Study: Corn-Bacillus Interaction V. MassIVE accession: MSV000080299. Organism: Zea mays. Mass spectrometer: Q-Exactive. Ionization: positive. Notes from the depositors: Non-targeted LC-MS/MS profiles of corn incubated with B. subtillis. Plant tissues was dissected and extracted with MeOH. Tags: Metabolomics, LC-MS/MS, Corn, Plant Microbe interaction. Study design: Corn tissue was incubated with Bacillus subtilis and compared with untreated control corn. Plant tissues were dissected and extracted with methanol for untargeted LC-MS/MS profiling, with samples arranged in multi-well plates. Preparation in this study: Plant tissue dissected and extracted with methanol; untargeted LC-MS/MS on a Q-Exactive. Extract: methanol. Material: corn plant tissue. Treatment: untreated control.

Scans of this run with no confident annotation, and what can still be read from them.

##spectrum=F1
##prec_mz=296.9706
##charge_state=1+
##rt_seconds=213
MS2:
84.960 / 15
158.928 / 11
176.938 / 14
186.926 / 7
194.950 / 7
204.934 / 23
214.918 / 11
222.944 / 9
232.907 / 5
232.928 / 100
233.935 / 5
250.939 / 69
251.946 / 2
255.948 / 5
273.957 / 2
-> Reads as inorganic or metal-containing ion. (p = 0.80)

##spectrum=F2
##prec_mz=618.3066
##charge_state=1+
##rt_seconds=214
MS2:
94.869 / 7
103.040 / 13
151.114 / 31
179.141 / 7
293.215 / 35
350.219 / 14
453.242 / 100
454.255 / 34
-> Best ion formula, uncertain: C28H48N3O10S+. A better scan would help confirm this. (p = 0.63).
Assigned peaks: 350.219 = C16H32NO7+; 293.215 = C15H33O3S+

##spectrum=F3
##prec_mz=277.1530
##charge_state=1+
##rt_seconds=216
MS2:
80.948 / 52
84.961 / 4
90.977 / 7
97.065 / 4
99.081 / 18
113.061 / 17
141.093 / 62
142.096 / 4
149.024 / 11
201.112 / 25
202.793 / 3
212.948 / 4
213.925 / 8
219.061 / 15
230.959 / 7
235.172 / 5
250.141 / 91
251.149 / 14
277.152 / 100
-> Neutral losses: HCN to 250.141. By mass alone: 99.081 C6H11O+.

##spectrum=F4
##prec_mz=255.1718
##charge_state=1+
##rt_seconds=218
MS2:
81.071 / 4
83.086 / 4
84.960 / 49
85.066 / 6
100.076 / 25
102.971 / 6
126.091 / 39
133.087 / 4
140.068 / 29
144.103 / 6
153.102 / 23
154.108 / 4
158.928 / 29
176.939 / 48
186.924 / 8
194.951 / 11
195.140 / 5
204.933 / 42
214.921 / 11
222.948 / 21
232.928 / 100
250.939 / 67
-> Best ion formula, uncertain: C16H24NaO+. Another ion of the same compound would help confirm this. Much of the strong signal is not assigned to this ion.

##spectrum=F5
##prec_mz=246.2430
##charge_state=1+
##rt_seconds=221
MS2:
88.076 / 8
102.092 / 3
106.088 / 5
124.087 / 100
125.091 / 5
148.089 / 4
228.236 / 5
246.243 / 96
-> Ion formula C14H32NO2+; adduct and structure open.

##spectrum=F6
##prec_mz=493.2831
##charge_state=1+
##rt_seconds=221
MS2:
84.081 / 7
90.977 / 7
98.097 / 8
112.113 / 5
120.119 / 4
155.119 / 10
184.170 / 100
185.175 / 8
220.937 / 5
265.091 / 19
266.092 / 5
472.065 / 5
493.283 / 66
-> Ion C28H37N4O4+, likely [M+H]+ of C28H36N4O4; structure open. A better scan would help confirm this. (p = 0.82).
Assigned peaks: 493.283 = C28H37N4O4+ (precursor); 184.170 = C11H22NO+; 112.113 = C7H14N+; 98.097 = C6H12N+; 84.081 = C5H10N+
Structure candidates for C28H36N4O4 [M+H]+, most likely first: O=C1C2c3cc(ccc3OC2c2ccc(O)cc2)C2CC(O)=NCCCN1CCCCNCCCN2 0.30; O=C1CC2NCCCCNCCCN(CCCN1)C(=O)C1c3cc2ccc3OC1c1ccc(O)cc1 0.07; O=C1CC2NCCCNCCCCN(CCCN1)C(=O)C=Cc1ccc(O)c(c1)Oc1ccc2cc1 0.06; O=C1CC2NCCCNCCCCN(CCCN1)C(=O)C1c3c(cccc32)OC1c1ccc(O)cc1 0.05; not listed 0.52

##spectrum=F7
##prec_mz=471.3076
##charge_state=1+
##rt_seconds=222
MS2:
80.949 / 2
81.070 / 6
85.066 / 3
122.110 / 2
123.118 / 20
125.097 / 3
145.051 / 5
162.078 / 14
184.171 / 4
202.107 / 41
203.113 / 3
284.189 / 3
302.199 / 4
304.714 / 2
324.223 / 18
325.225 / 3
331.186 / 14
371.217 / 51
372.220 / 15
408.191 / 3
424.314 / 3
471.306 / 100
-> Best ion formula, uncertain: C24H43N2O7+. A better scan would help confirm this. (p = 0.81).
Assigned peaks: 471.306 = C24H43N2O7+ (precursor); 371.217 = C18H31N2O6+ loss of C6H12O; 331.186 = C15H27N2O6+ loss of C9H16O; 202.107 = C9H16NO4+; 162.078 = C9H10N2O+•; 85.066 = C5H9O+; 81.070 = C6H9+

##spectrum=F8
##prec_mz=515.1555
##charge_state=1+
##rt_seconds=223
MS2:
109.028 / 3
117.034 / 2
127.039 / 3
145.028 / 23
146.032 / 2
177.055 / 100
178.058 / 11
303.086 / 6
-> Ion C26H27O11+, likely [M+H]+ of C26H26O11; structure open. Class: Cinnamic acids and derivatives. (p = 0.71).
Assigned peaks: 303.086 = C16H15O6+; 177.055 = C10H9O3+; 145.028 = C9H5O2+
Structure candidates for C26H28O12 [M+H-H2O]+, most likely first: COc1cc(C=CC(=O)OC2C(O)C(O)C(O)C(OC(=O)C=Cc3ccc(O)c(OC)c3)C2O)ccc1O 0.09; COc1cc(C=CC(=O)OC2C(O)C(O)C(OC(=O)C=Cc3ccc(O)c(OC)c3)C(O)C2O)ccc1O 0.06; not listed 0.85
